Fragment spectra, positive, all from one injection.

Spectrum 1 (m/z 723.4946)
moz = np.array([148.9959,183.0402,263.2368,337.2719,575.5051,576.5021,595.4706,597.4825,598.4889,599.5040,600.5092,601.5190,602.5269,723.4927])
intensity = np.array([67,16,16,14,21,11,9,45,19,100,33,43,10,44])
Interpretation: Best ion formula, uncertain: C39H73NaO8P+. Another ion of the same compound would help confirm this. Elutes at 9.3 min.

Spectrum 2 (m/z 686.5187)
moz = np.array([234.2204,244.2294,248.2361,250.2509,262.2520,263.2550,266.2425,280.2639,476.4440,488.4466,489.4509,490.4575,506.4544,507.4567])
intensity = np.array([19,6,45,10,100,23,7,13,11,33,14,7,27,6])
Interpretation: Tentatively the lipid HexCer 32:2;O3 (C38H71NO9, [M+H]+). Elutes at 9.4 min.
Peak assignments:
234.2204 C16H28N+
248.2361 C17H30N+
250.2509 C17H32N+
262.2520 C18H32N+
280.2639 C18H34NO+
476.4440 C31H58NO2+
488.4466 C32H58NO2+ (loss of C6H14O7)
490.4575 C32H60NO2+ (loss of C6H12O7)
506.4544 C32H60NO3+ (loss of C6H12O6)

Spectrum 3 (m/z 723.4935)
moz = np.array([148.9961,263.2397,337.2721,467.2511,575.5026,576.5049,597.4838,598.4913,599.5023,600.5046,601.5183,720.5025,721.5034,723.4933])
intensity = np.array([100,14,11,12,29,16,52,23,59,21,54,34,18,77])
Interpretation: Tentatively CCCCCC=CCC=CCCCCCCCC(=O)OCC(COP(=O)(O)OCC)OC(=O)CCCCCCCCCCCCCCC or a related isomer (C39H73O8P, [M+Na]+). Elutes at 9.5 min.
Peak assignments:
148.9961 C2H7NaO4P+
467.2511 C23H41NaO6P+
575.5026 C37H67O4+ (loss of C2H6NaO4P)
599.5023 C37H68NaO4+ (loss of C2H5O4P)
601.5183 C37H70NaO4+ (loss of C2H3O4P)
723.4933 C39H73NaO8P+ precursor
Chance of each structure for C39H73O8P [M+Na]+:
0.19 1-palmitoyl-2-linoleoyl-glycero-3-phosphoethanol, CCCCCC=CCC=CCCCCCCCC(=O)OC(COC(=O)CCCCCCCCCCCCCCC)COP(=O)(O)OCC
0.11 CCCCCC=CCC=CCCCCCCCC(=O)OCC(COP(=O)(O)OCC)OC(=O)CCCCCCCCCCCCCCC
0.04 CCCCCC=CCC=CCCCCCCCC(=O)OC(COC(=O)C(C)CCCCCCCCCCCCC)COP(=O)(O)OCC
0.03 CCCCCC=CCC=CCCCCCCCCCC(=O)OC(COC(=O)CCCCCCCCCCCCC)COP(=O)(O)OCC
0.03 CCCCC=CCC=CCCCCCCCC(=O)OC(COC(=O)CCCCCCCCCCCCCCCC)COP(=O)(O)OCC
0.60 none of these

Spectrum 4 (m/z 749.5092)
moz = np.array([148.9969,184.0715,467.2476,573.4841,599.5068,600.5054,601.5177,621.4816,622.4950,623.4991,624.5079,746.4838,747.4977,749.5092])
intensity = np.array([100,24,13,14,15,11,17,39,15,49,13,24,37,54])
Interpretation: [M+Na]+ of C41H75O8P; probably CCCCCC=CCC=CCCCCCCCC(=O)OC(COC(=O)CCCCCCCC=CCCCCCCCC)COP(=O)(O)OCC or a near isomer. Elutes at 9.5 min.
Peak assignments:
148.9969 C2H7NaO4P+
467.2476 C23H41NaO6P+
749.5092 C41H75NaO8P+ precursor
Chance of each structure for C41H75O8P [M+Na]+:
0.27 CCCCCC=CCC=CCCCCCCCC(=O)OC(COC(=O)CCCCCCCC=CCCCCCCCC)COP(=O)(O)OCC
0.09 CCCCCC=CCC=CCCCCCCCCCC(=O)OC(COC(=O)CCCCCCCC=CCCCCCC)COP(=O)(O)OCC
0.64 none of these

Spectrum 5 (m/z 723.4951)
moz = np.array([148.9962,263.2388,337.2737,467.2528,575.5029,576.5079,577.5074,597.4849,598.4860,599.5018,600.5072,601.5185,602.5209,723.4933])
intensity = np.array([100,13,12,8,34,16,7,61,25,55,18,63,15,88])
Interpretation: Tentatively 1-palmitoyl-2-linoleoyl-glycero-3-phosphoethanol, CCCCCC=CCC=CCCCCCCCC(=O)OC(COC(=O)CCCCCCCCCCCCCCC)COP(=O)(O)OCC or a related isomer (C39H73O8P, [M+Na]+). Another ion of the same compound would help confirm this. Elutes at 9.5 min.
Peak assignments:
148.9962 C2H7NaO4P+
337.2737 C21H37O3+
467.2528 C23H41NaO6P+
575.5029 C37H67O4+ (loss of C2H6NaO4P)
599.5018 C37H68NaO4+ (loss of C2H5O4P)
723.4933 C39H73NaO8P+ precursor

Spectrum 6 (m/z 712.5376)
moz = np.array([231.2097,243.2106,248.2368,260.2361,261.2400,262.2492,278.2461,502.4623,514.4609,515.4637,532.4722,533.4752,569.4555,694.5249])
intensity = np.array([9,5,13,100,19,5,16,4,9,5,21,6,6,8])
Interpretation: Tentatively the lipid HexCer 34:3;O3 (C40H73NO9, [M+H]+). Elutes at 9.6 min.
Peak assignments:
231.2097 C17H27+
243.2106 C18H27+
248.2368 C17H30N+
260.2361 C18H30N+
262.2492 C18H32N+
278.2461 C18H32NO+
502.4623 C33H60NO2+
514.4609 C34H60NO2+ (loss of C6H14O7)
515.4637 C31H63O5+ (loss of C9H11NO4)
532.4722 C34H62NO3+ (loss of C6H12O6)
569.4555 C37H61O4+ (loss of C3H13NO5)
694.5249 C40H72NO8+ (loss of H2O)

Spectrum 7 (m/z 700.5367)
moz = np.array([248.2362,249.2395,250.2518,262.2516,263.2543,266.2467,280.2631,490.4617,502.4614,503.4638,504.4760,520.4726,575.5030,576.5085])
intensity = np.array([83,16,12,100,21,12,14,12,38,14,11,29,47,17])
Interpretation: Probably HexCer 33:2;O3, C39H73NO9, as [M+H]+. Elutes at 9.7 min.
Peak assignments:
248.2362 C17H30N+
250.2518 C17H32N+
262.2516 C18H32N+
266.2467 C17H32NO+
280.2631 C18H34NO+
490.4617 C32H60NO2+
502.4614 C33H60NO2+ (loss of C6H14O7)
504.4760 C33H62NO2+ (loss of C6H12O7)
520.4726 C33H62NO3+ (loss of C6H12O6)
575.5030 C37H67O4+ (loss of C2H7NO5)

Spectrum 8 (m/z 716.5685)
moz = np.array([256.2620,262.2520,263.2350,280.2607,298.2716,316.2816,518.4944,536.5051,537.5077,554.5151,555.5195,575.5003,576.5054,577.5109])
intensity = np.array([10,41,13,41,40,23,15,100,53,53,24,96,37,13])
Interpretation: Tentatively the lipid HexCer 34:1;O3 (C40H77NO9, [M+H]+). Elutes at 9.8 min.
Peak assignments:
256.2620 C16H34NO+
262.2520 C18H32N+
263.2350 C18H31O+
280.2607 C18H34NO+
298.2716 C18H36NO2+
316.2816 C18H38NO3+
518.4944 C34H64NO2+ (loss of C6H14O7)
536.5051 C34H66NO3+ (loss of C6H12O6)
554.5151 C34H68NO4+ (loss of C6H10O5)
575.5003 C37H67O4+ (loss of C3H11NO5)

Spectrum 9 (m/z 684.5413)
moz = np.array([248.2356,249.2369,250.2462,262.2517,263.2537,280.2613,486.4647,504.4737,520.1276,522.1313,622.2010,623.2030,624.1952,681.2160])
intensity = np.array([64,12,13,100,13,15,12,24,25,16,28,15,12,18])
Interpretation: Tentatively the lipid HexCer 33:2;O2 (C39H73NO8, [M+H]+). Elutes at 9.8 min.
Peak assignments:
248.2356 C17H30N+
262.2517 C18H32N+
280.2613 C18H34NO+
486.4647 C33H60NO+ (loss of C6H14O7)
504.4737 C33H62NO2+ (loss of C6H12O6)

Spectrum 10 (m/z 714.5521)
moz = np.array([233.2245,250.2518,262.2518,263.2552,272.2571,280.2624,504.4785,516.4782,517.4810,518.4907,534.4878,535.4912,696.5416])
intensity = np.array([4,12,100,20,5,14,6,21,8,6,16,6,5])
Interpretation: Tentatively the lipid HexCer 34:2;O3 (C40H75NO9, [M+H]+). Elutes at 9.9 min.
Peak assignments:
233.2245 C17H29+
250.2518 C17H32N+
262.2518 C18H32N+
272.2571 C16H34NO2+
280.2624 C18H34NO+
504.4785 C33H62NO2+
516.4782 C34H62NO2+ (loss of C6H14O7)
518.4907 C34H64NO2+ (loss of C6H12O7)
534.4878 C34H64NO3+ (loss of C6H12O6)
696.5416 C40H74NO8+ (loss of H2O)

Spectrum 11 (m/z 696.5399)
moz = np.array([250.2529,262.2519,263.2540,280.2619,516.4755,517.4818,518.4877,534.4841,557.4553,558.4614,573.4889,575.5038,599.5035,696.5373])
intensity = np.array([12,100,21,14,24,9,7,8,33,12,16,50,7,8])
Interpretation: Tentatively the lipid HexCer 34:3;O2 (C40H73NO8, [M+H]+). Elutes at 9.9 min.
Peak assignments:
250.2529 C17H32N+
262.2519 C18H32N+
280.2619 C18H34NO+
516.4755 C34H62NO2+ (loss of C6H12O6)
518.4877 C34H64NO2+ (loss of C6H10O6)
534.4841 C34H64NO3+ (loss of C6H10O5)
573.4889 C37H65O4+ (loss of C3H9NO4)
575.5038 C37H67O4+ (loss of C3H7NO4)
599.5035 C39H67O4+ (loss of CH7NO4)
696.5373 C40H74NO8+ precursor

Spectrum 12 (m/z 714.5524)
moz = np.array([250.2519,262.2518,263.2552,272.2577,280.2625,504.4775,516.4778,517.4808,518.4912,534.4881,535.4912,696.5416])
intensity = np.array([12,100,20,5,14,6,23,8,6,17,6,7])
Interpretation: Tentatively the lipid HexCer 34:2;O3 (C40H75NO9, [M+H]+). Elutes at 9.9 min.
Peak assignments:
250.2519 C17H32N+
262.2518 C18H32N+
272.2577 C16H34NO2+
280.2625 C18H34NO+
504.4775 C33H62NO2+
516.4778 C34H62NO2+ (loss of C6H14O7)
518.4912 C34H64NO2+ (loss of C6H12O7)
534.4881 C34H64NO3+ (loss of C6H12O6)
696.5416 C40H74NO8+ (loss of H2O)

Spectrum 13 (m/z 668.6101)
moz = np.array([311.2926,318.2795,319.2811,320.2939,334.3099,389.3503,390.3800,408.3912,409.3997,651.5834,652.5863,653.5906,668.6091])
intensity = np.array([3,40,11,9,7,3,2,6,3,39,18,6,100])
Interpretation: Mass differences fit NH3 to 651.5834. Tentative formulas, best first: C43H78N3O2+, score 0.55. If C43H78N3O2+: assigned ions: 651.5834 C43H75N2O2+, 409.3997 C27H53O2+, 408.3912 C25H50N3O+, 390.3800 C25H48N3+, 389.3503 C25H45N2O+, 334.3099 C22H40NO+, 320.2939 C21H38NO+, 318.2795 C21H36NO+, 311.2926 C20H39O2+. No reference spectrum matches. Elutes at 9.9 min.

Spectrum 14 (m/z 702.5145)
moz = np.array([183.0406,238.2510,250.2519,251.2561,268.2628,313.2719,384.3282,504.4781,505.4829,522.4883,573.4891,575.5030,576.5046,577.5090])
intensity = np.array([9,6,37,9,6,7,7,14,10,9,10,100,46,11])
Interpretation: Best ion formula, uncertain: C39H74O8P+. The selected precursor is its M+1 isotope peak. Elutes at 10.0 min.

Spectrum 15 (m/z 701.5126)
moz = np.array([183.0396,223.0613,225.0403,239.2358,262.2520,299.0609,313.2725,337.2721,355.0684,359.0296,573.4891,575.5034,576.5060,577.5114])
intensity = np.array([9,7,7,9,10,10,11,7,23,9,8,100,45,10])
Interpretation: Tentatively 1-palmitoyl-2-linoleoyl-glycero-3-phosphoethanol, CCCCCC=CCC=CCCCCCCCC(=O)OC(COC(=O)CCCCCCCCCCCCCCC)COP(=O)(O)OCC or a related isomer (C39H73O8P, [M+H]+). Elutes at 10.0 min.
Peak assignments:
183.0396 C5H12O5P+
239.2358 C16H31O+
313.2725 C19H37O3+
337.2721 C21H37O3+
573.4891 C37H65O4+ (loss of C2H9O4P)
575.5034 C37H67O4+ (loss of C2H7O4P)
Chance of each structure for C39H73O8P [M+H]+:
0.53 1-palmitoyl-2-linoleoyl-glycero-3-phosphoethanol, CCCCCC=CCC=CCCCCCCCC(=O)OC(COC(=O)CCCCCCCCCCCCCCC)COP(=O)(O)OCC
0.13 CCCCCC=CCC=CCCCCCCCC(=O)OCC(COP(=O)(O)OCC)OC(=O)CCCCCCCCCCCCCCC
0.03 CCCCCC=CCC=CCCCCCCCC(=O)OC(COC(=O)C(C)CCCCCCCCCCCCC)COP(=O)(O)OCC
0.31 none of these

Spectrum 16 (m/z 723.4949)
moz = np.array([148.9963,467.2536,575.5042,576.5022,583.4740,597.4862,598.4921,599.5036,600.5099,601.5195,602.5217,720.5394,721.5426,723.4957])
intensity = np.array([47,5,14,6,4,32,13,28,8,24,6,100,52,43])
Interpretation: The ion is C39H73NaO8P+. Elutes at 10.1 min.

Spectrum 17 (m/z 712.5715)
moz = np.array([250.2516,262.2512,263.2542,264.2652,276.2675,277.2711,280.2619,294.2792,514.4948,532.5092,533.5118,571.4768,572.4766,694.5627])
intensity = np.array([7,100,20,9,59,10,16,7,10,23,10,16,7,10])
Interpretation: Tentatively the lipid HexCer 35:2;O2 (C41H77NO8, [M+H]+). Elutes at 10.4 min.
Peak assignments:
250.2516 C17H32N+
262.2512 C18H32N+
264.2652 C18H34N+
276.2675 C19H34N+
280.2619 C18H34NO+
294.2792 C19H36NO+
514.4948 C35H64NO+ (loss of C6H14O7)
532.5092 C35H66NO2+ (loss of C6H12O6)
694.5627 C41H76NO7+ (loss of H2O)

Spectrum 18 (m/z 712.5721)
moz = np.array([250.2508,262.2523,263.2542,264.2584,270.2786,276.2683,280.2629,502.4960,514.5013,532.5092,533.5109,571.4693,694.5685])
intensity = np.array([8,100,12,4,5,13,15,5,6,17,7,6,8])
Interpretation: Tentatively the lipid HexCer 35:2;O2 (C41H77NO8, [M+H]+). Elutes at 10.4 min.
Peak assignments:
250.2508 C17H32N+
262.2523 C18H32N+
270.2786 C17H36NO+
276.2683 C19H34N+
280.2629 C18H34NO+
502.4960 C34H64NO+
532.5092 C35H66NO2+ (loss of C6H12O6)

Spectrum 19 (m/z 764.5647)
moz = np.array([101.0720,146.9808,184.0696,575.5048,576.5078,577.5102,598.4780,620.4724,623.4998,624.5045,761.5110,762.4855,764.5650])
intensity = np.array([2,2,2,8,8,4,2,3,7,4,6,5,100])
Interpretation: Tentatively the lipid HexCer 36:2;O3 (C42H79NO9, [M+Na]+). Another ion of the same compound would help confirm this. Elutes at 10.5 min.
Peak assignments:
575.5048 C37H67O4+ (loss of C5H12NNaO5)
576.5078 C40H66NO+ (loss of C2H13NaO8)
598.4780 C36H65NNaO4+ (loss of C6H14O5)
620.4724 C33H66NO9+ (loss of C9H13Na)
764.5650 C42H79NNaO9+ precursor

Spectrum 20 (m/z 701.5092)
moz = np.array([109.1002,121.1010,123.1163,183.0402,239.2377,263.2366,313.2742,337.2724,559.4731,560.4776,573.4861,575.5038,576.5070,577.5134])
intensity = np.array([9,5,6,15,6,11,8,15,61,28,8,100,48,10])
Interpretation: Ion C39H74O8P+, likely [M+H]+ of C39H73O8P; structure open. A better scan would help confirm this. Elutes at 10.5 min.
Peak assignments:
109.1002 C8H13+
121.1010 C9H13+
123.1163 C9H15+
183.0402 C5H12O5P+
263.2366 C18H31O+
313.2742 C19H37O3+
337.2724 C21H37O3+
559.4731 C36H63O4+ (loss of C3H11O4P)
573.4861 C37H65O4+ (loss of C2H9O4P)
575.5038 C37H67O4+ (loss of C2H7O4P)
Chance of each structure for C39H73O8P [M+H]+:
0.25 1-palmitoyl-2-linoleoyl-glycero-3-phosphoethanol, CCCCCC=CCC=CCCCCCCCC(=O)OC(COC(=O)CCCCCCCCCCCCCCC)COP(=O)(O)OCC
0.09 CCCCCC=CCC=CCCCCCCCC(=O)OCC(COP(=O)(O)OCC)OC(=O)CCCCCCCCCCCCCCC
0.66 none of these

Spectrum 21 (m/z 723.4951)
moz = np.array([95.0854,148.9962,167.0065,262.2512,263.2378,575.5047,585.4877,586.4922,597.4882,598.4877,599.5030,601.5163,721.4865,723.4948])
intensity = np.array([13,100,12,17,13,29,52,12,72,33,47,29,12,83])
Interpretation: Tentatively CCCCCC=CCC=CCCCCCCCC(=O)OCC(COP(=O)(O)OCC)OC(=O)CCCCCCCCCCCCCCC or a related isomer (C39H73O8P, [M+Na]+). Elutes at 10.6 min.
Peak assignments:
95.0854 C7H11+
148.9962 C2H7NaO4P+
167.0065 C2H9NaO5P+
575.5047 C37H67O4+ (loss of C2H6NaO4P)
585.4877 C38H65O4+ (loss of CH8NaO4P)
601.5163 C37H70NaO4+ (loss of C2H3O4P)
723.4948 C39H73NaO8P+ precursor
Chance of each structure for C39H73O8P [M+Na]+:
0.23 1-palmitoyl-2-linoleoyl-glycero-3-phosphoethanol, CCCCCC=CCC=CCCCCCCCC(=O)OC(COC(=O)CCCCCCCCCCCCCCC)COP(=O)(O)OCC
0.11 CCCCCC=CCC=CCCCCCCCC(=O)OCC(COP(=O)(O)OCC)OC(=O)CCCCCCCCCCCCCCC
0.08 CCCCCC=CCC=CCCCCCCCC(=O)OC(COC(=O)C(C)CCCCCCCCCCCCC)COP(=O)(O)OCC
0.04 CCCCC=CCC=CCCCCCCCC(=O)OC(COC(=O)CCCCCCCCCCCCCCCC)COP(=O)(O)OCC
0.03 CCCCCCC=CCC=CCCCCCCCC(=O)OC(COC(=O)CCCCCCCCCCCCCC)COP(=O)(O)OCC
0.51 none of these

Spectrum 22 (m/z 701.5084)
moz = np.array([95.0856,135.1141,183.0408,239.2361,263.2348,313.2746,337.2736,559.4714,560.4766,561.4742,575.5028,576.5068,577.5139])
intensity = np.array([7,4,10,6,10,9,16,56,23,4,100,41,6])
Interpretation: Tentatively CCCCCC=CCC=CCCCCCCCC(=O)OCC(COP(=O)(O)OCC)OC(=O)CCCCCCCCCCCCCCC or a related isomer (C39H73O8P, [M+H]+). A better scan would help confirm this. Elutes at 10.6 min.
Peak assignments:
95.0856 C7H11+
183.0408 C5H12O5P+
239.2361 C16H31O+
263.2348 C18H31O+
313.2746 C19H37O3+
337.2736 C21H37O3+
559.4714 C36H63O4+ (loss of C3H11O4P)
575.5028 C37H67O4+ (loss of C2H7O4P)
577.5139 C37H69O4+ (loss of C2H5O4P)
Chance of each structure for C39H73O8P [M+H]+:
0.28 1-palmitoyl-2-linoleoyl-glycero-3-phosphoethanol, CCCCCC=CCC=CCCCCCCCC(=O)OC(COC(=O)CCCCCCCCCCCCCCC)COP(=O)(O)OCC
0.10 CCCCCC=CCC=CCCCCCCCC(=O)OCC(COP(=O)(O)OCC)OC(=O)CCCCCCCCCCCCCCC
0.62 none of these

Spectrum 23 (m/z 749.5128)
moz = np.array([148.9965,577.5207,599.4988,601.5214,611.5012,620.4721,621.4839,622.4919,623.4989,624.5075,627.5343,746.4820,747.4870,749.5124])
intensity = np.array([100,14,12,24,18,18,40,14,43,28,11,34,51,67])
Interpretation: Mass differences fit C5H7NO3 to 620.4721. Formula: undetermined. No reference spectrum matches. Elutes at 10.7 min.

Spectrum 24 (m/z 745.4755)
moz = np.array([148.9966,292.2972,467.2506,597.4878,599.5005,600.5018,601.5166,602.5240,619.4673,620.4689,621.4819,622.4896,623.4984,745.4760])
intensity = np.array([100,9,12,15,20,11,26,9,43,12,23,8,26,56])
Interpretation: Ion C41H71NaO8P+, likely [M+Na]+ of C41H71O8P; structure open. A better scan would help confirm this. Elutes at 10.8 min.
Peak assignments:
148.9966 C2H7NaO4P+
597.4878 C39H65O4+ (loss of C2H6NaO4P)
621.4819 C39H66NaO4+ (loss of C2H5O4P)
623.4984 C39H68NaO4+ (loss of C2H3O4P)
745.4760 C41H71NaO8P+ precursor
Chance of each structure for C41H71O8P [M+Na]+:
0.30 CCC=CCC=CCC=CCCCCCCCC(=O)OC(COC(=O)CCCCCCCC=CCC=CCCCCC)COP(=O)(O)OCC
0.70 none of these

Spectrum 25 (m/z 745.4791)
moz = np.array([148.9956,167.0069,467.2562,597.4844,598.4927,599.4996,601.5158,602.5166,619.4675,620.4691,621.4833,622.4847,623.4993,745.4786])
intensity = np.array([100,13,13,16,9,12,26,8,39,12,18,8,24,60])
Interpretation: Ion C41H71NaO8P+, likely [M+Na]+ of C41H71O8P; structure open. A better scan would help confirm this. Elutes at 10.8 min.
Peak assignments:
148.9956 C2H7NaO4P+
167.0069 C2H9NaO5P+
621.4833 C39H66NaO4+ (loss of C2H5O4P)
623.4993 C39H68NaO4+ (loss of C2H3O4P)
745.4786 C41H71NaO8P+ precursor
Chance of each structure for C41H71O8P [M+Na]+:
0.30 CCC=CCC=CCC=CCCCCCCCC(=O)OC(COC(=O)CCCCCCCC=CCC=CCCCCC)COP(=O)(O)OCC
0.70 none of these

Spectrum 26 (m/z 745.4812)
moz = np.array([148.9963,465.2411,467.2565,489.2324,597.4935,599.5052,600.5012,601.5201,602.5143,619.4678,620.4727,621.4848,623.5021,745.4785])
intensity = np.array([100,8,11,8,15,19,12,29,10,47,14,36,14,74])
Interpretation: Ion C41H71NaO8P+, likely [M+Na]+ of C41H71O8P; structure open. Elutes at 10.9 min.
Peak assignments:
148.9963 C2H7NaO4P+
489.2324 C25H39NaO6P+
601.5201 C39H69O4+ (loss of C2H2NaO4P)
621.4848 C39H66NaO4+ (loss of C2H5O4P)
623.5021 C39H68NaO4+ (loss of C2H3O4P)
745.4785 C41H71NaO8P+ precursor
Chance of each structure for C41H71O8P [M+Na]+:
0.47 CCC=CCC=CCC=CCCCCCCCC(=O)OC(COC(=O)CCCCCCCC=CCC=CCCCCC)COP(=O)(O)OCC
0.03 CCC=CCC=CCC=CCCCCCCCCCC(=O)OC(COC(=O)CCCCCCCC=CCC=CCCC)COP(=O)(O)OCC
0.50 none of these

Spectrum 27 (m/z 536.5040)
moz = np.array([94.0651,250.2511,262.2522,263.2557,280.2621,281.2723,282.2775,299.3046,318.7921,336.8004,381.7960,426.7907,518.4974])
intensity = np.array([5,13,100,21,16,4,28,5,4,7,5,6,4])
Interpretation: Tentatively the lipid Cer 34:2;O2 (C34H65NO3, [M+H]+). Elutes at 11.0 min.
Peak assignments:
94.0651 C6H8N+
250.2511 C17H32N+
262.2522 C18H32N+
280.2621 C18H34NO+
282.2775 C18H36NO+

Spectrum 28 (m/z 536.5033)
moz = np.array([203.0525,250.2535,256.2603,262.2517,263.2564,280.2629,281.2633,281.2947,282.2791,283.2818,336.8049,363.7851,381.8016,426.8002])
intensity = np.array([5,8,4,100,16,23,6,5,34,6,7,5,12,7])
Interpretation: Tentatively the lipid Cer 34:2;O2 (C34H65NO3, [M+H]+). Elutes at 11.0 min.
Peak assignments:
250.2535 C17H32N+
256.2603 C16H34NO+
262.2517 C18H32N+
280.2629 C18H34NO+
282.2791 C18H36NO+

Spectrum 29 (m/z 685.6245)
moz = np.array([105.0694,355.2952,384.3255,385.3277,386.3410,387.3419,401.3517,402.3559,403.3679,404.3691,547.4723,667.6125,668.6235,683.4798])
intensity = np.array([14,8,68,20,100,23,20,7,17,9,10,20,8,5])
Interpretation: Best ion formula, uncertain: C44H81N2O3+. Elutes at 11.1 min.
Peak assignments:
105.0694 C8H9+
384.3255 C26H42NO+
386.3410 C26H44NO+
401.3517 C26H45N2O+
403.3679 C26H47N2O+
667.6125 C44H79N2O2+ (loss of H2O)
Chance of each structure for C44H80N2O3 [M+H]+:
0.26 CCCCCCCCCCCCCCCCCC(=O)NCc1cccc(CNC(=O)CCCCCCCCCCC(O)CCCCCC)c1
0.74 none of these

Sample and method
Source given for the study: food metagenome
MS platform: maXis
Study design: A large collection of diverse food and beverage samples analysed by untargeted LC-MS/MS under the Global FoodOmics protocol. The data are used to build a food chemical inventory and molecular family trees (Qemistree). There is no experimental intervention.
Sample: material: lime flesh; method: dilution 1x
Study: GFOP - subsets - Qemistree
Tags: food, global foodomics
